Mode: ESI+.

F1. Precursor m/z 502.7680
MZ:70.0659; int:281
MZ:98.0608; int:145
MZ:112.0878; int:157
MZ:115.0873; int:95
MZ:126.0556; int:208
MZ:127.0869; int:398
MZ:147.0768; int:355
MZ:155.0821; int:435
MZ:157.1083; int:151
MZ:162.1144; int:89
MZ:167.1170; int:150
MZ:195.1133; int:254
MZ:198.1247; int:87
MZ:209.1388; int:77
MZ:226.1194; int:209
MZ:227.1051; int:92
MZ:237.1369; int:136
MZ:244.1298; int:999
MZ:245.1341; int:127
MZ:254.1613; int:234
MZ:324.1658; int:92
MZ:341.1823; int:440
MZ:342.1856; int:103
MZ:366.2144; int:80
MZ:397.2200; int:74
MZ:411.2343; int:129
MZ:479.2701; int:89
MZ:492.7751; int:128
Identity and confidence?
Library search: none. No confident formula. Fragments with one fitting formula: 115.0873 C5H11N2O+, 70.0659 C4H8N+. Observed at 2.1 min.

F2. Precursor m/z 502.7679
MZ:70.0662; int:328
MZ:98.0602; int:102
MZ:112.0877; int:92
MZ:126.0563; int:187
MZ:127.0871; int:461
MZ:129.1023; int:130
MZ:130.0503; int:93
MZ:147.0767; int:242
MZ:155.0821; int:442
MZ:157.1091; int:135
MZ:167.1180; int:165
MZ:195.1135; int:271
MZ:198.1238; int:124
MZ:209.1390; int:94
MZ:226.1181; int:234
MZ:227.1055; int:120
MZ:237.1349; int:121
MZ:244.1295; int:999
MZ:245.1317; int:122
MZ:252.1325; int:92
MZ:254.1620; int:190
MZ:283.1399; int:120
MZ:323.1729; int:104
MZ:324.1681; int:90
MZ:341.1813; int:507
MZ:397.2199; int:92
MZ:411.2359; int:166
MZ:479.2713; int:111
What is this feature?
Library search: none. No confident formula. Fragments with one fitting formula: 70.0662 C4H8N+. Observed at 2.1 min.

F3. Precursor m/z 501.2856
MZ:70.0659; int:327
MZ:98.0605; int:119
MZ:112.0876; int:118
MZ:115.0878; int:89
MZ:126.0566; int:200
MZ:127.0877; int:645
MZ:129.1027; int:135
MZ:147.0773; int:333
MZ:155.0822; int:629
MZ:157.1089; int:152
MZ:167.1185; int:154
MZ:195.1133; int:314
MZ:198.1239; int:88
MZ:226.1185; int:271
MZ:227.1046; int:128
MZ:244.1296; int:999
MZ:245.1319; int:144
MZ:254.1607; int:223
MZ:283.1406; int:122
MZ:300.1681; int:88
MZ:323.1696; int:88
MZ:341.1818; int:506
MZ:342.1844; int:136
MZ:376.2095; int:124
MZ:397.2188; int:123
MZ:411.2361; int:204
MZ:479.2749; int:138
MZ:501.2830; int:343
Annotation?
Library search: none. No confident formula. Fragments with one fitting formula: 115.0878 C5H11N2O+, 70.0659 C4H8N+. Observed at 2.1 min.

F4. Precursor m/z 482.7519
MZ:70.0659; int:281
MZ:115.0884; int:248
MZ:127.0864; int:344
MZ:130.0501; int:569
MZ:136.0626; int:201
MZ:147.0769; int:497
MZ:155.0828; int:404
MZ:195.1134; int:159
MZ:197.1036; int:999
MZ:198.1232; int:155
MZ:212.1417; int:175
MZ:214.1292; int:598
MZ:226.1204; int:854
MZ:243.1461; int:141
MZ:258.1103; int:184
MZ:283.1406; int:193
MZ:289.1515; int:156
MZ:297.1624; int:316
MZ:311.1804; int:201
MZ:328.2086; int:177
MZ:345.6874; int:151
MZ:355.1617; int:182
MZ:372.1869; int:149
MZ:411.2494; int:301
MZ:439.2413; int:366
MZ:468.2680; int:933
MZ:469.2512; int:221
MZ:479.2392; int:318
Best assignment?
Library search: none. No confident formula. Fragments with one fitting formula: 115.0884 C5H11N2O+, 70.0659 C4H8N+. Observed at 2.1 min.

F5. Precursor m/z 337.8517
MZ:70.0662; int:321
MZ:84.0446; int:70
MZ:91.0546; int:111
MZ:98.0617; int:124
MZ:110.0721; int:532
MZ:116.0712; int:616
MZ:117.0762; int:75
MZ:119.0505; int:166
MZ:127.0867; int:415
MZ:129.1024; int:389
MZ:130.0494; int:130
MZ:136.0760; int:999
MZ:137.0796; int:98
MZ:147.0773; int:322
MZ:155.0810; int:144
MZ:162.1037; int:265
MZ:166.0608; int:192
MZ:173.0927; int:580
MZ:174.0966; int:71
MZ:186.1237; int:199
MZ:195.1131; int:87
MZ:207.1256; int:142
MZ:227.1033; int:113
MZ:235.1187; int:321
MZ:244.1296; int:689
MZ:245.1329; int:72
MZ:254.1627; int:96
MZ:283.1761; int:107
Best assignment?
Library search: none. No confident formula. Fragments with one fitting formula: 116.0712 C5H10NO2+, 98.0617 C5H8NO+, 70.0662 C4H8N+. Observed at 2.2 min.

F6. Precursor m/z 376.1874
MZ:70.0664; int:200; label:C4H8N+
MZ:91.0558; int:35
MZ:98.0613; int:38
MZ:116.0710; int:239; label:C5H10NO2+
MZ:129.1021; int:37
MZ:130.0503; int:31
MZ:136.0759; int:984; label:C8H10NO+
MZ:137.0791; int:83
MZ:213.1234; int:999; label:C10H17N2O3+ loss of C9H9NO2
MZ:214.1275; int:181
MZ:233.1293; int:199; label:C13H17N2O2+ loss of C6H9NO3
MZ:234.1322; int:34
MZ:261.1239; int:65; label:C14H17N2O3+ loss of C5H9NO2
Annotation?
Likely Tyr-Pro-Pro, NC(Cc1ccc(O)cc1)C(=O)N1CCCC1C(=O)N1CCCC1C(=O)O or a close isomer (C19H25N3O5, [M+H]+). Class: Polypeptides. Estimated probability 0.76. Observed at 2.2 min.
Possible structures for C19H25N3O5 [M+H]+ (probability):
  Tyr-Pro-Pro, NC(Cc1ccc(O)cc1)C(=O)N1CCCC1C(=O)N1CCCC1C(=O)O, p=0.76
  not listed, p=0.24

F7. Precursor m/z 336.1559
MZ:70.0660; int:680; label:C4H8N+
MZ:84.0454; int:119; label:C4H6NO+
MZ:91.0548; int:119; label:C7H7+
MZ:98.0611; int:129; label:C5H8NO+
MZ:110.0716; int:619; label:C5H8N3+
MZ:112.0881; int:152; label:C5H10N3+
MZ:116.0714; int:783; label:C5H10NO2+
MZ:119.0498; int:159; label:C8H7O+
MZ:127.0867; int:402; label:C6H11N2O+
MZ:129.1019; int:356; label:C6H13N2O+
MZ:130.0513; int:161; label:C5H8NO3+
MZ:136.0760; int:999; label:C8H10NO+
MZ:147.0768; int:471; label:C5H11N2O3+ loss of C11H11NO2
MZ:148.0768; int:180; label:C9H10NO+ loss of C7H12N2O4
MZ:155.0821; int:244; label:C7H11N2O2+ loss of C9H11NO3
MZ:162.1031; int:157; label:C9H12N3+ loss of C7H10O5
MZ:166.0621; int:206; label:C7H8N3O2+ loss of C9H14O3
MZ:173.0920; int:544; label:C7H13N2O3+ loss of C9H9NO2
MZ:186.1250; int:182; label:C8H16N3O2+ loss of C8H6O3
MZ:195.1131; int:443; label:C10H15N2O2+ loss of C6H7NO3
MZ:207.1237; int:135
MZ:227.1032; int:136; label:C10H15N2O4+ loss of C6H7NO
MZ:235.1181; int:219
MZ:244.1293; int:724; label:C10H18N3O4+ loss of C6H4O
MZ:245.1311; int:107
MZ:254.1628; int:350
MZ:274.1300; int:124
MZ:283.1771; int:230
What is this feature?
Likely Tyr-Gly-Pro, NC(Cc1ccc(O)cc1)C(=O)NCC(=O)N1CCCC1C(=O)O or a close isomer (C16H21N3O5, [M+H]+). Class: Carboxylic acids and derivatives. Estimated probability 0.74. Observed at 2.2 min.
Possible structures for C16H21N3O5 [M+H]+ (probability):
  Tyr-Gly-Pro, NC(Cc1ccc(O)cc1)C(=O)NCC(=O)N1CCCC1C(=O)O, p=0.74
  not listed, p=0.26

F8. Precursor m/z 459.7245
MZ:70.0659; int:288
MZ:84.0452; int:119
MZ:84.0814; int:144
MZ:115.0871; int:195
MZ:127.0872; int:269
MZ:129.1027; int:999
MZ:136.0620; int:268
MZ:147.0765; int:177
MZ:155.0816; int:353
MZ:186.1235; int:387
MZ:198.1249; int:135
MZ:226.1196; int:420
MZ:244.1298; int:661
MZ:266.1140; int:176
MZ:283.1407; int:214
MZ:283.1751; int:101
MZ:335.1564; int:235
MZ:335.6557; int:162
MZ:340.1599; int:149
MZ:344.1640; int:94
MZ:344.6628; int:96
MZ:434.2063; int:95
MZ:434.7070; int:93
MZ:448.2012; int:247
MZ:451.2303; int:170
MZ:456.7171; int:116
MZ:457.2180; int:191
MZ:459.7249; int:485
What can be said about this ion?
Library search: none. No confident formula. Fragments with one fitting formula: 115.0871 C5H11N2O+, 84.0814 C5H10N+, 84.0452 C4H6NO+, 70.0659 C4H8N+. Observed at 2.2 min.

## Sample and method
Organism or sample type: Homo sapiens
Mass spectrometer: maXis
Study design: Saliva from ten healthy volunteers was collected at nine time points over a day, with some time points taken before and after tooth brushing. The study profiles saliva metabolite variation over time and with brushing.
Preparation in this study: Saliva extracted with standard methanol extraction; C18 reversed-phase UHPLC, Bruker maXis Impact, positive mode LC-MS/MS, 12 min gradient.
Sample: extract: methanol; treatment: after tooth brushing; material: saliva; time: time point 2
Study: SEED - Saliva Metabolomics
Accession: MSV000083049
